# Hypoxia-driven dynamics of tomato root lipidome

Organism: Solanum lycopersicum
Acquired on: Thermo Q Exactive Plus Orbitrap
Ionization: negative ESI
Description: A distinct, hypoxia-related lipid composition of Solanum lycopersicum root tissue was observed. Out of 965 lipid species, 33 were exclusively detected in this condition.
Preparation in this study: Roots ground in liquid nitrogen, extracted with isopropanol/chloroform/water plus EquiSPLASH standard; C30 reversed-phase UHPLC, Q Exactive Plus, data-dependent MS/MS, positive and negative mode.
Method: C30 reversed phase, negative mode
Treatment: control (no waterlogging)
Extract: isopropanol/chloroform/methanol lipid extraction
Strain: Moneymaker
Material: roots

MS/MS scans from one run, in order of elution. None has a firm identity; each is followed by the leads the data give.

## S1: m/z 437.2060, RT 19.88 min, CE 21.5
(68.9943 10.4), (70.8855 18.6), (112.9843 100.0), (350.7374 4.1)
Best ion formula, uncertain: C23H30N2NaO5-. This ion alone may not settle the call.

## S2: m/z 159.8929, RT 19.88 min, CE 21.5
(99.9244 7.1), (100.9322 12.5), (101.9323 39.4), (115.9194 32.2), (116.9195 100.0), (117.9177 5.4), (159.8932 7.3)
Likely inorganic or metal-containing ion. The spectrum may be mixed.

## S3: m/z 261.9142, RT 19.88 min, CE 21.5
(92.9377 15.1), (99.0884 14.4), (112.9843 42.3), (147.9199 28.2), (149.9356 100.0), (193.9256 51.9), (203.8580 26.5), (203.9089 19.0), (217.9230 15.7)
Likely inorganic or metal-containing ion.

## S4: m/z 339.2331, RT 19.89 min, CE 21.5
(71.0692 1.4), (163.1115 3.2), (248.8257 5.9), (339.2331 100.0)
Best ion formula, uncertain: C23H31O2-.

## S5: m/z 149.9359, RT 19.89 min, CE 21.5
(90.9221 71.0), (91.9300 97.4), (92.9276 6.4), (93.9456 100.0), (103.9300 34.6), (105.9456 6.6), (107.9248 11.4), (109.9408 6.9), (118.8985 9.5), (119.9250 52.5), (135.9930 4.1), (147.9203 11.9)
Likely inorganic or metal-containing ion.

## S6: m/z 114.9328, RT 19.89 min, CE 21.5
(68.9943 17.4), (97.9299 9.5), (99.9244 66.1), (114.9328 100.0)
Likely inorganic or metal-containing ion. A better scan would help confirm this.

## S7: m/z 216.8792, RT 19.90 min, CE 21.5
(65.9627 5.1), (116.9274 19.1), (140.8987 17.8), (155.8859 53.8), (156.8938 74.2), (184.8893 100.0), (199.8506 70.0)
Likely inorganic or metal-containing ion. The spectrum may be mixed.

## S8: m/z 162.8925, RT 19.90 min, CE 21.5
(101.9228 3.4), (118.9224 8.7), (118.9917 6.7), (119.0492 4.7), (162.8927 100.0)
Likely inorganic or metal-containing ion. A better scan would help confirm this.

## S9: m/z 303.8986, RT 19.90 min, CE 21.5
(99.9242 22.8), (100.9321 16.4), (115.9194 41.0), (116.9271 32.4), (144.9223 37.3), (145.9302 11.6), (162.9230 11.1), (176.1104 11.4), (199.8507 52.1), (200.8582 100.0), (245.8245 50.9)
Likely inorganic or metal-containing ion.

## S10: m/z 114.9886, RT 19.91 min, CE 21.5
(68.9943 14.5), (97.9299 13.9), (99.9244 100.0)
Likely inorganic or metal-containing ion. A better scan would help confirm this. The spectrum may be mixed.

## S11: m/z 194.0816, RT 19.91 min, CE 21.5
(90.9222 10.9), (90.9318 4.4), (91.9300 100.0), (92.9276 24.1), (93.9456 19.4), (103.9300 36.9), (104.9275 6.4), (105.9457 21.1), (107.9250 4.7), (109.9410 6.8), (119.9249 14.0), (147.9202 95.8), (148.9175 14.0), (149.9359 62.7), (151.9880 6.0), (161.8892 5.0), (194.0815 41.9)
Likely inorganic or metal-containing ion. The spectrum may be mixed.

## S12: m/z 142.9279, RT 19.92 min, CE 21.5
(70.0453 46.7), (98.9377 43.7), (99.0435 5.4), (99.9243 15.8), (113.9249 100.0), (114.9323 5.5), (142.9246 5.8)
Likely inorganic or metal-containing ion.

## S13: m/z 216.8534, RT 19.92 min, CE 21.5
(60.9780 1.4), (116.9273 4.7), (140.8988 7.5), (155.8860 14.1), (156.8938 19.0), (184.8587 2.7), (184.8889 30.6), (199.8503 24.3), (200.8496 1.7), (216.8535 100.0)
Likely inorganic or metal-containing ion.

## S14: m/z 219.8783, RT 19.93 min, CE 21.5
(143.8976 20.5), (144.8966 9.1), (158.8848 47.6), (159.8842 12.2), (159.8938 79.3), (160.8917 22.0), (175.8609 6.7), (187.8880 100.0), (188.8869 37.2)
Likely inorganic or metal-containing ion.

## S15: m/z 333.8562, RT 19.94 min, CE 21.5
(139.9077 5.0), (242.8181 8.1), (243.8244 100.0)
Likely inorganic or metal-containing ion. A better scan would help confirm this.
